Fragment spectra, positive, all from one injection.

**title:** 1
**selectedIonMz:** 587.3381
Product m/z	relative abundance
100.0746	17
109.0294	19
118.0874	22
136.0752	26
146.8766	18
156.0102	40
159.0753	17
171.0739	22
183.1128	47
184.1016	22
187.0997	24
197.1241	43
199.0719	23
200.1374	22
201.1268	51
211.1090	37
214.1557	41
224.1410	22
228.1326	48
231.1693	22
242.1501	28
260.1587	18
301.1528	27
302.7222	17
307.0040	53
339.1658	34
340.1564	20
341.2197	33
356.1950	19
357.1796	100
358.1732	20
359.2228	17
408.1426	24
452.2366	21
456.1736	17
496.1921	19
Best ion formula, uncertain: C26H47N6O9+. This scan alone may not settle the call. Estimated probability 0.70. tR 225 s.
Peaks: 452.2366 = C17H34N5O9+; 359.2228 = C22H31O4+; 358.1732 = C14H24N5O6+; 357.1796 = C17H27NO7+•; 341.2197 = C16H29N4O4+; 242.1501 = C11H20N3O3+; 228.1326 = C8H16N6O2+•; 224.1410 = C13H20O3+•; 214.1557 = C10H20N3O2+; 211.1090 = C10H15N2O3+; 201.1268 = C14H17O+; 197.1241 = C5H17N4O4+; 187.0997 = C12H13NO+•; 183.1128 = C9H15N2O2+; 136.0752 = C8H10NO+; 109.0294 = C6H5O2+

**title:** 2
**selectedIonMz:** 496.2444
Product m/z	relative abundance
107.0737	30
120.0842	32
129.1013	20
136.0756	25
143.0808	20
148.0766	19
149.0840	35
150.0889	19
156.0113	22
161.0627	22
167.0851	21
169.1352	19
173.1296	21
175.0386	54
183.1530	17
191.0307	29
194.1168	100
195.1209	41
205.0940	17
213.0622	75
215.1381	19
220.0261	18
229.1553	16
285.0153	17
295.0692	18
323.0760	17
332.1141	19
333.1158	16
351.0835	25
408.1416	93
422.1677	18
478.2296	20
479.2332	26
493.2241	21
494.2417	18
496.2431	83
Ion C27H34N3O6+, likely [M+H]+ of C27H33N3O6; structure open. This scan alone may not settle the call. Estimated probability 0.87. tR 226 s.
Structure candidates for C27H33N3O6 [M+H]+, most likely first: COc1ccc2cc1Oc1cc(cc(OC)c1O)C=CC(=O)NCCCCNCCCNC(=O)C=C2 0.06; COc1cc2ccc1Oc1cc(cc(OC)c1O)C=CC(=O)NCCCCNCCCNC(=O)C=C2 (in silico) 0.04; COc1c2ccc(c1OC)Oc1cc(ccc1O)C=CC(=O)NCCCNCCCCNC(=O)C=C2 0.03; other 0.87
Peaks: 496.2431 = precursor; 351.0835 = C18H13N3O5+•; 333.1158 = C24H15NO+•; 332.1141 = C17H18NO6+; 229.1553 = C11H21N2O3+; 215.1381 = C10H19N2O3+; 213.0622 = C9H11NO5+•; 194.1168 = C11H16NO2+; 191.0307 = C5H7N2O6+; 175.0386 = C10H7O3+; 173.1296 = C8H17N2O2+; 167.0851 = C13H11+; 149.0840 = C9H11NO+•; 148.0766 = C9H10NO+; 143.0808 = C6H11N2O2+; 136.0756 = C8H10NO+; 107.0737 = C7H9N+•

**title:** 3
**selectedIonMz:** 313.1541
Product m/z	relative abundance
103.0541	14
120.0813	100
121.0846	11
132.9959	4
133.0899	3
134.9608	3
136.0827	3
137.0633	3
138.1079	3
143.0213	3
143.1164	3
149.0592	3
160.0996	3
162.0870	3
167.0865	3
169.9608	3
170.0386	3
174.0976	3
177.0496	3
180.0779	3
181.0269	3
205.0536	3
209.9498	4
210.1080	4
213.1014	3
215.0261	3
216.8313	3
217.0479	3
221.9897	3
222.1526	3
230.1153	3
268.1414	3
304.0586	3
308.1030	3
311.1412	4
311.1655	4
Tentatively Phe-Phe, NC(Cc1ccccc1)C(=O)NC(Cc1ccccc1)C(=O)O or a related isomer (C18H20N2O3, [M+H]+). Likely class: Carboxylic acids and derivatives. Estimated probability 0.56. tR 229 s.
Structure candidates for C18H20N2O3 [M+H]+, most likely first: Phe-Phe, NC(Cc1ccccc1)C(=O)NC(Cc1ccccc1)C(=O)O 0.56; other 0.44
Peaks: 120.0813 = C8H10N+; 103.0541 = C8H7+

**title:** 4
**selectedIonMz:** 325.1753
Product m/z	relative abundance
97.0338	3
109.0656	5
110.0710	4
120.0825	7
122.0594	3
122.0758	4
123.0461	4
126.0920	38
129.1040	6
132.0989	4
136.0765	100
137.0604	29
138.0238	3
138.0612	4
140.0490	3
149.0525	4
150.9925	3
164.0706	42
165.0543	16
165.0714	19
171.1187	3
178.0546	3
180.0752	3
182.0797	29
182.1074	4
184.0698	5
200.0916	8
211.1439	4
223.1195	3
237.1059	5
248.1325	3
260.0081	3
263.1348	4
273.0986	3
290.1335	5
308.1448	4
Best ion formula, uncertain: C16H25N2O5+. The call may need more than this one scan. Estimated probability 0.64. tR 230 s.
Peaks: 211.1439 = C11H19N2O2+; 200.0916 = C9H14NO4+; 165.0543 = C9H9O3+; 164.0706 = C9H10NO2+; 137.0604 = C8H9O2+; 136.0765 = C8H10NO+; 126.0920 = C7H12NO+; 109.0656 = C7H9O+

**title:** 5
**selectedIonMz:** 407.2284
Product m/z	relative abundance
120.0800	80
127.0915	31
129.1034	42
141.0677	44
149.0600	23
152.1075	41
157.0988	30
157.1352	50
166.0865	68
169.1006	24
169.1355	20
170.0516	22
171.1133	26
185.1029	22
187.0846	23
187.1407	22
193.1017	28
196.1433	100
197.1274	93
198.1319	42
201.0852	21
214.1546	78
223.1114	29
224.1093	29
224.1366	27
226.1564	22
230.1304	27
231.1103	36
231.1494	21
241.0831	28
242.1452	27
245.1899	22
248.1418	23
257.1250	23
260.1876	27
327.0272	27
Best ion formula, uncertain: C20H31N4O5+. This scan alone may not settle the call. Estimated probability 0.78. tR 232 s.
Peaks: 260.1876 = C16H24N2O+•; 257.1250 = C10H17N4O4+; 248.1418 = C15H20O3+•; 245.1899 = C17H25O+; 241.0831 = C10H13N2O5+; 231.1494 = C14H19N2O+; 230.1304 = C15H18O2+•; 223.1114 = C16H15O+; 214.1546 = C10H20N3O2+; 193.1017 = C15H13+; 185.1029 = C7H13N4O2+; 171.1133 = C8H15N2O2+; 169.1006 = C13H13+; 166.0865 = C9H12NO2+; 152.1075 = C9H14NO+; 149.0600 = C9H9O2+; 120.0800 = C8H10N+

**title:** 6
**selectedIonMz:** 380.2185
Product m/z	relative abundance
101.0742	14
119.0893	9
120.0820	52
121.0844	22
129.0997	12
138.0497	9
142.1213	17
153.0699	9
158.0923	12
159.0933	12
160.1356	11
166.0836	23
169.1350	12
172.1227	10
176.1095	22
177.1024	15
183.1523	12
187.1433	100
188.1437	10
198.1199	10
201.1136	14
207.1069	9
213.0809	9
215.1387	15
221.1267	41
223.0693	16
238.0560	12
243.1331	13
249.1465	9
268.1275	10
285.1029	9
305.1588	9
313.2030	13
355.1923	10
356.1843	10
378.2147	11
Best ion formula, uncertain: C19H30N3O5+. Estimated probability 0.58. tR 235 s.
Structure candidates for C19H29N3O5 [M+H]+, most likely first: Thr-Leu-Phe, CC(C)CC(NC(=O)C(N)C(C)O)C(=O)NC(Cc1ccccc1)C(=O)O 0.30; Thr-Ile-Phe, CCC(C)C(NC(=O)C(N)C(C)O)C(=O)NC(Cc1ccccc1)C(=O)O 0.12; other 0.58
Peaks: 313.2030 = C17H29O5+; 243.1331 = C11H19N2O4+; 215.1387 = C10H19N2O3+; 187.1433 = C9H19N2O2+; 177.1024 = C10H13N2O+; 158.0923 = C6H12N3O2+; 153.0699 = C12H9+

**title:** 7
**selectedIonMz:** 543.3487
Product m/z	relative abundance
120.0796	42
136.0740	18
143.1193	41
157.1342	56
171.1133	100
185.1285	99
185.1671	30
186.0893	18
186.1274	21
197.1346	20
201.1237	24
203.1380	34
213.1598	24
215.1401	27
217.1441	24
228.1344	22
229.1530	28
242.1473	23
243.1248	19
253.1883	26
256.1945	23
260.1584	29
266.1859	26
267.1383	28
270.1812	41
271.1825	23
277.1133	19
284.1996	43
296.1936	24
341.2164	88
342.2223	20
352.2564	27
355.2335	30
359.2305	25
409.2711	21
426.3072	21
Best ion formula, uncertain: C25H47N6O7+. Estimated probability 0.75. tR 236 s.
Peaks: 426.3072 = C21H40N5O4+; 355.2335 = C17H31N4O4+; 352.2564 = C14H34N5O5+; 296.1936 = C10H26N5O5+; 277.1133 = C9H17N4O6+; 270.1812 = C13H24N3O3+; 267.1383 = C18H19O2+; 266.1859 = C14H24N3O2+; 256.1945 = C17H24N2+•; 253.1883 = C9H25N4O4+; 243.1248 = C13H15N4O+; 242.1473 = C6H20N5O5+; 228.1344 = C10H18N3O3+; 215.1401 = C10H19N2O3+; 213.1598 = C11H21N2O2+; 201.1237 = C9H17N2O3+; 186.1274 = C13H16N+; 185.1285 = C9H17N2O2+; 171.1133 = C8H15N2O2+; 157.1342 = C8H17N2O+

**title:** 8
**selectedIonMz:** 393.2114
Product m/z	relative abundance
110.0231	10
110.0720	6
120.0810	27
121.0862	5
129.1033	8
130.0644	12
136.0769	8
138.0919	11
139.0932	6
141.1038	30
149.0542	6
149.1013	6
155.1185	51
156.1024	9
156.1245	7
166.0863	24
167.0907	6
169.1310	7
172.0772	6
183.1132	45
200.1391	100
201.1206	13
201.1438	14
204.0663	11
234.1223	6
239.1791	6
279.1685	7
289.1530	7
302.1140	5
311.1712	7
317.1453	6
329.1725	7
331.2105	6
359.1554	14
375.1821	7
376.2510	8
Ion C19H29N4O5+, likely [M+H]+ of C19H28N4O5; structure open. Estimated probability 0.77. tR 238 s.
Structure candidates for C19H28N4O5 [M+H]+, most likely first: Asn-Leu-Phe, CC(C)CC(NC(=O)C(N)CC(N)=O)C(=O)NC(Cc1ccccc1)C(=O)O 0.05; Leu-Asn-Phe, CC(C)CC(N)C(=O)NC(CC(N)=O)C(=O)NC(Cc1ccccc1)C(=O)O 0.04; Gln-Val-Phe, CC(C)C(NC(=O)C(N)CCC(N)=O)C(=O)NC(Cc1ccccc1)C(=O)O 0.04; other 0.87
Peaks: 311.1712 = C14H23N4O4+; 204.0663 = C11H10NO3+; 200.1391 = C9H18N3O2+; 183.1132 = C9H15N2O2+; 166.0863 = C9H12NO2+; 156.1024 = C8H14NO2+; 155.1185 = C8H15N2O+; 138.0919 = C8H12NO+; 130.0644 = C9H8N+; 129.1033 = C6H13N2O+; 120.0810 = C8H10N+; 110.0720 = C5H8N3+; 110.0231 = C5H4NO2+

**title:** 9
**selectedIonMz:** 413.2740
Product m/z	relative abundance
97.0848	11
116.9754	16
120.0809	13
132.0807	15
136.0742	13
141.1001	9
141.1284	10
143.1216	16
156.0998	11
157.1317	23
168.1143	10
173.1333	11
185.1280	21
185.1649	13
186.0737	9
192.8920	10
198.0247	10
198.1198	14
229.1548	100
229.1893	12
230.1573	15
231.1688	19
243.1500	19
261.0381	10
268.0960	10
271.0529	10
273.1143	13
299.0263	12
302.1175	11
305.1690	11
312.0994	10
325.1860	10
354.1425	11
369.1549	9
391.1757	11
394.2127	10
Best ion formula, uncertain: C20H37N4O5+. This scan alone may not settle the call. tR 239 s.

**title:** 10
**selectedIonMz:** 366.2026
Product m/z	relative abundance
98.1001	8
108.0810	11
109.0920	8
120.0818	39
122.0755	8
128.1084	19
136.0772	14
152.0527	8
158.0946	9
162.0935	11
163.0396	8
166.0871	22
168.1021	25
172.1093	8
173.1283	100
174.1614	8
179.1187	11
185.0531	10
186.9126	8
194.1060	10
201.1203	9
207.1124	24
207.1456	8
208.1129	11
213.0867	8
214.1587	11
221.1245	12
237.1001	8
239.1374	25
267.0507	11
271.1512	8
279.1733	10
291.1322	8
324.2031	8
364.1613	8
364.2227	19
Best ion formula, uncertain: C18H28N3O5+. This scan alone may not settle the call. Estimated probability 0.82. tR 240 s.
Structure candidates for C18H27N3O5 [M+H]+, most likely first: Ser-Phe-Ile, CCC(C)C(NC(=O)C(Cc1ccccc1)NC(=O)C(N)CO)C(=O)O 0.16; Phe-Ser-Ile, CCC(C)C(NC(=O)C(CO)NC(=O)C(N)Cc1ccccc1)C(=O)O 0.09; Ser-Phe-Leu, CC(C)CC(NC(=O)C(Cc1ccccc1)NC(=O)C(N)CO)C(=O)O 0.09; CCC(C)C(NC(=O)C(Cc1ccccc1)NC(=O)C(O)CN)C(=O)O 0.04; other 0.62
Peaks: 214.1587 = C15H20N+; 213.0867 = C9H13N2O4+; 207.1124 = C11H15N2O2+; 194.1060 = C10H14N2O2+•; 179.1187 = C10H15N2O+; 173.1283 = C8H17N2O2+; 168.1021 = C9H14NO2+; 166.0871 = C9H12NO2+; 163.0396 = C9H7O3+; 120.0818 = C8H10N+; 108.0810 = C7H10N+

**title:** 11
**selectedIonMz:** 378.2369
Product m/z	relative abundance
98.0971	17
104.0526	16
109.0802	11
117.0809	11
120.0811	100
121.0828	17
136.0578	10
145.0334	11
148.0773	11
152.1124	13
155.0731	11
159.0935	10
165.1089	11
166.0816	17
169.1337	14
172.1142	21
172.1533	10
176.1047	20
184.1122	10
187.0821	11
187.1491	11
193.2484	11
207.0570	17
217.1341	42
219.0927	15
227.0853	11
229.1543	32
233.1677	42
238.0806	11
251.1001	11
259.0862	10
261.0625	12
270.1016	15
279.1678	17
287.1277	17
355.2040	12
The ion is C20H32N3O4+. This scan alone may not settle the call. Much of the strong signal is not assigned to this ion. tR 245 s.

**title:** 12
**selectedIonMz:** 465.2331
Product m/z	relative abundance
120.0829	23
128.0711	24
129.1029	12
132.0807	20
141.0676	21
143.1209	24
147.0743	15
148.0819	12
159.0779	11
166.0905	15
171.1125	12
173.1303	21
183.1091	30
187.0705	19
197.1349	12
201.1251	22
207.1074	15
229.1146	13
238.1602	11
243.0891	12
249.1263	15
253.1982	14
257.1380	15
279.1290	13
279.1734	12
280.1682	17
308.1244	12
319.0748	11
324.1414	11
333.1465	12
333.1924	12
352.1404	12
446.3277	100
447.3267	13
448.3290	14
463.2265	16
Best ion formula, uncertain: C22H33N4O7+. tR 247 s.

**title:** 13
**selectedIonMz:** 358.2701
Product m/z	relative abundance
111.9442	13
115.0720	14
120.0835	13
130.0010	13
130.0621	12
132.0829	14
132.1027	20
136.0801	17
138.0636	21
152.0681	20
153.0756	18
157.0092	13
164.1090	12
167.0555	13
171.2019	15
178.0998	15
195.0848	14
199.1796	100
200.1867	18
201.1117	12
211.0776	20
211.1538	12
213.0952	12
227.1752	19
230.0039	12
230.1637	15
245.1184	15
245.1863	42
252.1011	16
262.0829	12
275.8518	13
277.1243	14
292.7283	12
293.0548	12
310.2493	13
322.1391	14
Best ion formula, uncertain: C18H36N3O4+. This scan alone may not settle the call. tR 248 s.

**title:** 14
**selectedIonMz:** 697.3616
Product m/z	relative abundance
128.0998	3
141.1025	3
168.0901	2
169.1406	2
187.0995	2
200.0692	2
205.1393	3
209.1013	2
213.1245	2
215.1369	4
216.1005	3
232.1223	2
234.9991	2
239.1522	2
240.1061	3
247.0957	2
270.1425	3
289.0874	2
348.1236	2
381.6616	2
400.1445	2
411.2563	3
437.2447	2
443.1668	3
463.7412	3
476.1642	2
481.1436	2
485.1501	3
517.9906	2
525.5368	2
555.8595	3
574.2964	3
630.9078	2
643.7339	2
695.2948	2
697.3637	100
Best ion formula, uncertain: C30H58NaO16+. Another ion of the same compound would help confirm this. tR 251 s.

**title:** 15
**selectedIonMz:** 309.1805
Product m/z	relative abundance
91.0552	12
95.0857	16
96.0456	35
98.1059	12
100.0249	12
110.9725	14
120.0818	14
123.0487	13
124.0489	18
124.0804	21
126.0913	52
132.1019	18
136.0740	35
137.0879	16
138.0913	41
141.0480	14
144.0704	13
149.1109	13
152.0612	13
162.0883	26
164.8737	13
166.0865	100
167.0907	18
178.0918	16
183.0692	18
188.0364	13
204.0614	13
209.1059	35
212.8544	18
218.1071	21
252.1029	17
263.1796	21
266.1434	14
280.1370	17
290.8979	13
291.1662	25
The ion is C16H25N2O4+. tR 254 s.

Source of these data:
Species: Homo sapiens
Acquired on: maXis
Study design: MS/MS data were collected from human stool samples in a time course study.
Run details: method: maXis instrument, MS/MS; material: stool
Data set: Human Stool Study from Human Stool
Keywords: Human, Time Course, Stool
Accession: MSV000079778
